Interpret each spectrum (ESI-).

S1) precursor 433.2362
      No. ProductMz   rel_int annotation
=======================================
        1  152.9952      1.00 C3H6O5P-
        2  171.0058      0.07 C3H8O6P-
        3  253.2169      0.22 C16H29O2- loss of C5H9O5P
        4  365.1105      0.07
        5  373.3106      0.08
        6  389.2700      0.05
        7  415.2494      0.05
What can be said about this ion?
Tentatively the lipid LPA 18:2 (C21H39O7P, [M-H]-). CE 35.

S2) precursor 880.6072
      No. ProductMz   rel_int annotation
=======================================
        1  819.5724      0.07
        2  820.5849      1.00 C47H83NO8P- loss of C2H4O2
        3  821.5898      0.29
What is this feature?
Tentatively the lipid PE 42:5 (C47H84NO8P, [M+CH3COO]-). CE 35.

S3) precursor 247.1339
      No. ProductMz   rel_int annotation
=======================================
        1  203.1438      1.00 C14H19O- loss of CO2
        2  204.1472      0.11
Which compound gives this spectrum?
C15H19O3-; most likely C15H20O3 as [M-H]-. No structure assigned. CE 35.
Possible structures for C15H20O3 [M-H]- (probability): Santamarine, C=C1C(=O)OC2C1CCC1(C)C(O)CC=C(C)C21, p=0.08; parthenolide, C=C1C(=O)OC2C1CCC(C)=CCCC1(C)OC21, p=0.04; not listed, p=0.88
